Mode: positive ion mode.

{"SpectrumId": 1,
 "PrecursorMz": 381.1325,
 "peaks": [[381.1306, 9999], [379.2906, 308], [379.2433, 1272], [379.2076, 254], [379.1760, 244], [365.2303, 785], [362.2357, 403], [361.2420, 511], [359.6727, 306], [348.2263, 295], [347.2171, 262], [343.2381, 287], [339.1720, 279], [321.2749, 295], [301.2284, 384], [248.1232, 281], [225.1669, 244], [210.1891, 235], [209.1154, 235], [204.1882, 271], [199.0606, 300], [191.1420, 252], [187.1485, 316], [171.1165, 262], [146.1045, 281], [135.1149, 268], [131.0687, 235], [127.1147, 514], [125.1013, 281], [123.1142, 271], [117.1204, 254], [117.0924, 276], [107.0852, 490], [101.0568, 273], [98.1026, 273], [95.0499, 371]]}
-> Tentative composition C20H22NaO6+. A better scan would help confirm this. Observed at 5.7 min.

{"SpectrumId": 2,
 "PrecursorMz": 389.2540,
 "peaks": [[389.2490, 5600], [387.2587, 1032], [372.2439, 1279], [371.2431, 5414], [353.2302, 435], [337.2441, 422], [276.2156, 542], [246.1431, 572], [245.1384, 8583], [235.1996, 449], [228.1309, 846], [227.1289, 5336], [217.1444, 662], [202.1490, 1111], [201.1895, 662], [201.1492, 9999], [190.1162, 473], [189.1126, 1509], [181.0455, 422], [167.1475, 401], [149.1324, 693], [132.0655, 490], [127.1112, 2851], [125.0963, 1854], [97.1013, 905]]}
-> Formula candidates: C21H33N4O3+ (76% of fragment height). Losses from the precursor: H2O to 371.2431. By mass alone: 149.1324 C11H17+, 97.1013 C7H13+. Observed at 5.7 min.

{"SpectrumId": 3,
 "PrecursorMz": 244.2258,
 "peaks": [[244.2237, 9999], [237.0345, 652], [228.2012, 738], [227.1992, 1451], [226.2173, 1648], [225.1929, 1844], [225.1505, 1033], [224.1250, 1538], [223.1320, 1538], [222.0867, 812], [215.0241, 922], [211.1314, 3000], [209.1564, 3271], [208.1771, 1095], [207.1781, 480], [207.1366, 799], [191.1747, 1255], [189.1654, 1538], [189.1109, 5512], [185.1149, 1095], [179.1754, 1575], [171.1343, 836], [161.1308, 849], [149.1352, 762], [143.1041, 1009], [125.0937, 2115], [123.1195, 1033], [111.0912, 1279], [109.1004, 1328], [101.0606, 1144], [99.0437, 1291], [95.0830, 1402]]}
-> Losses from the precursor: NH3 to 227.1992. Observed at 5.7 min.

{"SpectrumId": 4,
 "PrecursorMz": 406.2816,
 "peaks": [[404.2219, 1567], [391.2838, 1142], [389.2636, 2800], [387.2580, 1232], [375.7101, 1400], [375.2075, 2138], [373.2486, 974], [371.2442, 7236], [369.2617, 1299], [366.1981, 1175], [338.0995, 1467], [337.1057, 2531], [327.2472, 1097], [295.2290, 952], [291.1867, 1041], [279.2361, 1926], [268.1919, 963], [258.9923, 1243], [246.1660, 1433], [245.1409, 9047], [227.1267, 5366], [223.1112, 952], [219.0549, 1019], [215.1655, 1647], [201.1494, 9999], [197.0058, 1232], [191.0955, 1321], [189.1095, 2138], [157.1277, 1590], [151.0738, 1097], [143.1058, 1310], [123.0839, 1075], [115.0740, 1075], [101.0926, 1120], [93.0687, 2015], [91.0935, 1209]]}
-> Tentative composition C20H40NO7+. A better scan would help confirm this. Some main peaks are unassigned, so the spectrum may be mixed. Observed at 5.7 min.

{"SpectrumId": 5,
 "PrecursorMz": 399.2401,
 "peaks": [[399.2386, 3008, "C18H39O7S+ precursor"], [397.2845, 709], [397.2353, 602], [381.1620, 1694], [379.2524, 602], [363.2519, 2939], [357.1587, 912], [354.2192, 602], [345.2407, 810], [339.2491, 484], [335.2441, 709, "C17H35O6+"], [328.2307, 552], [321.2855, 693], [320.2898, 2961], [319.2850, 9999, "C18H39O4+"], [317.2160, 704, "C17H33O3S+"], [309.2041, 591, "C18H29O4+"], [290.1815, 546], [251.1624, 665, "C15H23O3+"], [249.1430, 501], [219.1733, 568, "C15H23O+"], [211.1521, 507, "C13H23S+"], [209.1540, 484, "C13H21O2+"], [209.1153, 1847, "C12H17O3+"], [174.1008, 496], [172.9903, 529], [169.0822, 574], [151.0966, 8857, "C6H15O4+"], [129.0820, 642], [127.1095, 856], [126.0608, 726], [123.1073, 529], [121.1013, 501, "C9H13+"], [105.0322, 963, "C7H5O+"], [99.0432, 619, "C5H7O2+"], [85.0646, 665, "C5H9O+"]]}
-> Ion C18H39O7S+, likely [M+H]+ of C18H38O7S; structure open. Likely class: Organic sulfuric acids and derivatives. A better scan would help confirm this. Estimated probability 0.90. Observed at 5.8 min.
Chance of each structure for C18H38O7S [M+H]+: 2-[2-(2-dodecoxyethoxy)ethoxy]ethyl hydrogen sulfate, CCCCCCCCCCCCOCCOCCOCCOS(=O)(=O)O: 0.45; other: 0.55

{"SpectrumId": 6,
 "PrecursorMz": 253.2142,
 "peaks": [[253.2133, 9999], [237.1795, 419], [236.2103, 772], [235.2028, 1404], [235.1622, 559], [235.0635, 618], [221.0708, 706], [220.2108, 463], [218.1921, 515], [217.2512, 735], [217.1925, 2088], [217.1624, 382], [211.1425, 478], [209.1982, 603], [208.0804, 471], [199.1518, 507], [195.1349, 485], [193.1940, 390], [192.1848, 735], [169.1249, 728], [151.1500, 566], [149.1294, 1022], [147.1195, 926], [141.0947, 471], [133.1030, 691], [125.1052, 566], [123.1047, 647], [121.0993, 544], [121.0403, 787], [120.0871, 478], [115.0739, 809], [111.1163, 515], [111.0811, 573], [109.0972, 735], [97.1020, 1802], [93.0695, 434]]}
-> Losses from the precursor: H2O to 235.2028, 2 H2O to 217.1925, C2H4O2 to 193.1940. By mass alone: 111.1163 C8H15+, 93.0695 C7H9+. Observed at 5.8 min.

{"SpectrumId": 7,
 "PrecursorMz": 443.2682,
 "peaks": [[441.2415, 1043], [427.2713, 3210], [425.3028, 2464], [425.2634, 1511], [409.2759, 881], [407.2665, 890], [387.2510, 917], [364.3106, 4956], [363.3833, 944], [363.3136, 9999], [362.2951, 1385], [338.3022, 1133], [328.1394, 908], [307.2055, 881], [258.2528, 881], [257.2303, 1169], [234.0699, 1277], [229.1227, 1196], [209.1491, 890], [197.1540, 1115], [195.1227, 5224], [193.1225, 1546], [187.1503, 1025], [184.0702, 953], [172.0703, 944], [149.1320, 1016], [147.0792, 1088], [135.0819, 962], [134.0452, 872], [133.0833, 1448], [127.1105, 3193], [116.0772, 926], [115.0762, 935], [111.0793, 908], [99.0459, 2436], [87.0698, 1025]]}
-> Tentative composition C20H43O8S+. A better scan would help confirm this. Observed at 5.8 min.

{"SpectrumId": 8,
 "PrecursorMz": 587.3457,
 "peaks": [[587.3511, 3220], [585.3802, 1354], [585.3065, 2180], [569.3323, 6244, "C30H49O10+"], [555.3467, 2453], [555.2872, 1550], [552.3528, 1550], [551.3284, 2062], [500.9178, 1413], [417.2349, 1413], [416.2304, 1465], [415.2332, 7148, "C21H35O8+"], [413.2531, 1354, "C22H37O7+"], [401.2247, 2171], [399.2430, 5844], [398.2223, 1286], [397.2234, 5288, "C21H33O7+"], [381.2264, 1516, "C21H33O6+"], [313.2747, 1567, "C19H37O3+"], [293.2227, 1610], [279.1946, 4140, "C17H27O3+"], [275.1964, 1985], [245.1363, 1916, "C12H21O5+"], [243.1579, 3091, "C13H23O4+"], [229.1360, 1610], [228.1288, 2036], [227.1279, 9999, "C12H19O4+"], [189.1115, 3901, "C9H17O4+"], [171.1003, 1737, "C9H15O3+"], [149.0951, 1891, "C10H13O+"], [143.1060, 1644, "C8H15O2+"], [135.0804, 1593, "C9H11O+"], [125.0931, 2470], [109.0656, 1362, "C7H9O+"], [101.0592, 1396, "C5H9O2+"], [97.1021, 2590, "C7H13+"]]}
-> Tentative composition C30H51O11+. Observed at 5.8 min.

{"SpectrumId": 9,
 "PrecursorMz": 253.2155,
 "peaks": [[253.2148, 8793, "C16H29O2+ precursor"], [236.2058, 741], [235.2075, 9999], [229.0760, 617], [229.0542, 569], [218.1971, 1518], [217.1938, 8232, "C16H25+"], [193.1956, 1164, "C14H25+"], [179.1401, 1175], [177.1654, 1116], [171.1375, 1267, "C10H19O2+"], [169.1286, 553], [165.1307, 1368], [163.1485, 1100, "C12H19+"], [161.1306, 1321], [151.1474, 2093, "C11H19+"], [151.1117, 1830, "C10H15O+"], [147.1179, 1084], [139.1496, 585], [139.1079, 1438], [137.0945, 1465], [136.1152, 569], [135.1131, 1332], [133.1022, 1208, "C10H13+"], [125.1314, 2082, "C9H17+"], [123.1170, 644, "C9H15+"], [121.1010, 1572, "C9H13+"], [119.0863, 1599, "C9H11+"], [115.0772, 612], [111.1156, 1943, "C8H15+"], [109.0996, 1589], [97.1038, 2469], [97.0667, 870], [95.0848, 2221, "C7H11+"], [85.1055, 795], [83.0852, 1749, "C6H11+"]]}
-> The ion is C16H29O2+. Estimated probability 0.99. Observed at 5.8 min.

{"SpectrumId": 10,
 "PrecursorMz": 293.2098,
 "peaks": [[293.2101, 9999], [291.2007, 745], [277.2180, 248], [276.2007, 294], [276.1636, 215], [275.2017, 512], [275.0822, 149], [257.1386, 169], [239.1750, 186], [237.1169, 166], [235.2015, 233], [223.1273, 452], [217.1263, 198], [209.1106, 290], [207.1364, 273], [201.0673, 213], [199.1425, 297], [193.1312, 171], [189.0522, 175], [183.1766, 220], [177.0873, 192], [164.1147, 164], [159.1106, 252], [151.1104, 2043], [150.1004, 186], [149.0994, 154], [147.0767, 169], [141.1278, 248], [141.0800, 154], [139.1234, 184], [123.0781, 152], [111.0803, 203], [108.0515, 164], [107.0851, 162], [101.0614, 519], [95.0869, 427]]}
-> Tentative composition C18H29O3+. A better scan would help confirm this. Observed at 5.9 min.

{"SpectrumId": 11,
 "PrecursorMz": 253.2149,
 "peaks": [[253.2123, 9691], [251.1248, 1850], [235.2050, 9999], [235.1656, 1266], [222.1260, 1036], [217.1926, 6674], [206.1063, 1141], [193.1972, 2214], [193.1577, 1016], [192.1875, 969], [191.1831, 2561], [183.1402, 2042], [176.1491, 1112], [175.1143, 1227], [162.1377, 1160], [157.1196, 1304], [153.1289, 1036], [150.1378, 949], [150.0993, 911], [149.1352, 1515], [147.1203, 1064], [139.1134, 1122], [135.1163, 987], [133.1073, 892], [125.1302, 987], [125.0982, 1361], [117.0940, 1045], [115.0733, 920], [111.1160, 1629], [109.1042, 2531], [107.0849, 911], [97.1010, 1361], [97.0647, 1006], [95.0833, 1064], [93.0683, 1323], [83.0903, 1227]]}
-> Losses from the precursor: H2O to 235.2050, 2 H2O to 217.1926. By mass alone: 135.1163 C10H15+, 111.1160 C8H15+, 107.0849 C8H11+, 97.1010 C7H13+. Observed at 5.9 min.

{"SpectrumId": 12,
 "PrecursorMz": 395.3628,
 "peaks": [[395.3633, 9999, "C24H47N2O2+ precursor"], [393.2548, 204], [393.2278, 273], [379.3617, 213], [379.2462, 153], [378.3562, 655], [377.3505, 2054, "C24H45N2O+"], [375.2628, 165], [361.2368, 97], [359.2505, 108], [271.2187, 99], [237.1565, 98], [234.1228, 96], [222.1529, 103], [210.1545, 101], [199.1688, 153, "C12H23O2+"], [198.1978, 397], [197.1998, 2369, "C12H25N2+"], [175.1335, 161], [163.1452, 147], [157.1013, 103, "C12H13+"], [151.0754, 147, "C9H11O2+"], [148.1182, 109], [147.0820, 97], [147.0668, 98], [143.1033, 133], [133.0843, 99], [113.0585, 99, "C6H9O2+"], [107.0868, 178], [105.0708, 243, "C8H9+"]]}
-> Tentative composition C24H47N2O2+. Estimated probability 0.59. Observed at 5.9 min.

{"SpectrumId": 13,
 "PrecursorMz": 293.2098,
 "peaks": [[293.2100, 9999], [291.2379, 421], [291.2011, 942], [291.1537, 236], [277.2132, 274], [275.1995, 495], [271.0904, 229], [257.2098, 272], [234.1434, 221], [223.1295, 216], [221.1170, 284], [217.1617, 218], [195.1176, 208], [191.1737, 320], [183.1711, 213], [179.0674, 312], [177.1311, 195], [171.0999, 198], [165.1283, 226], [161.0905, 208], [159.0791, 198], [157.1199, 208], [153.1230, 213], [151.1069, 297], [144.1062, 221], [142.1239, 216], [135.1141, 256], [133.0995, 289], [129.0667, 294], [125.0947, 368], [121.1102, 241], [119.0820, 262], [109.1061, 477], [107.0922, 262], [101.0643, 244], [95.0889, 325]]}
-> The ion is C18H29O3+. A better scan would help confirm this. Observed at 5.9 min.

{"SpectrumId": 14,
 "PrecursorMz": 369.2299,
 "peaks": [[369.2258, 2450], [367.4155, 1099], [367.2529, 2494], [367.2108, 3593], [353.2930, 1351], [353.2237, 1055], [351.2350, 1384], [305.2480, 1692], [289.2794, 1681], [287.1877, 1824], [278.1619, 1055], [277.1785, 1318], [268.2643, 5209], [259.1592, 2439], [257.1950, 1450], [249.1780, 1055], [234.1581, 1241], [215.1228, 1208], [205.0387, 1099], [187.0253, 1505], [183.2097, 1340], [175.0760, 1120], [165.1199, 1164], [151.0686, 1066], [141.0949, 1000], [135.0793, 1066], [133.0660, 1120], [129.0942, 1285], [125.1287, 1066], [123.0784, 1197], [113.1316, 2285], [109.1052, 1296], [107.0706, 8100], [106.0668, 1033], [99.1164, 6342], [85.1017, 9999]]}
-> Tentative composition C17H37O6S+. Observed at 5.9 min.

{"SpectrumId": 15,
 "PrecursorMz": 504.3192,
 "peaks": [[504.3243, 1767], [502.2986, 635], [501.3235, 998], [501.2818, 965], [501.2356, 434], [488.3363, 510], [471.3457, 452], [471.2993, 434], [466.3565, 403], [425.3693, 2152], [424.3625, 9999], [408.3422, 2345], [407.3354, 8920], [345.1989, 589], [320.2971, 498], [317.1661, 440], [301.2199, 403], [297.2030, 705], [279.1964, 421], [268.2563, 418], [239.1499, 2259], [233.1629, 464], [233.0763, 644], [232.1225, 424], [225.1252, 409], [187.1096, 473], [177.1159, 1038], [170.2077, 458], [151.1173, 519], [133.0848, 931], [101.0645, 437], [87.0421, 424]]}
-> Tentative composition C22H50NO9S+. Observed at 5.9 min.

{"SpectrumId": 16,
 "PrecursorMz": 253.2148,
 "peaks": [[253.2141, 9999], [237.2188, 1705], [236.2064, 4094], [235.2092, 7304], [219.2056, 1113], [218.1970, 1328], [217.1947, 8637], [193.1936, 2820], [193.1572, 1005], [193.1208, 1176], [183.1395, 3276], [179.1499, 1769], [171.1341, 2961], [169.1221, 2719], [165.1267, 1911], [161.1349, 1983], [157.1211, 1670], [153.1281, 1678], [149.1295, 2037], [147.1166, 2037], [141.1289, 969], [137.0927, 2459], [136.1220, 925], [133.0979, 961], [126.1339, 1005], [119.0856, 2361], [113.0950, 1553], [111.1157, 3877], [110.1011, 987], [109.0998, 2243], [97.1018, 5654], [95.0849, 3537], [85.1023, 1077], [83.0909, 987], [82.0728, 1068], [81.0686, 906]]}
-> The ion is C16H29O2+. Observed at 5.9 min.

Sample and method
Organism listed for the study: Homo sapiens
Acquired on: maXis
Preparation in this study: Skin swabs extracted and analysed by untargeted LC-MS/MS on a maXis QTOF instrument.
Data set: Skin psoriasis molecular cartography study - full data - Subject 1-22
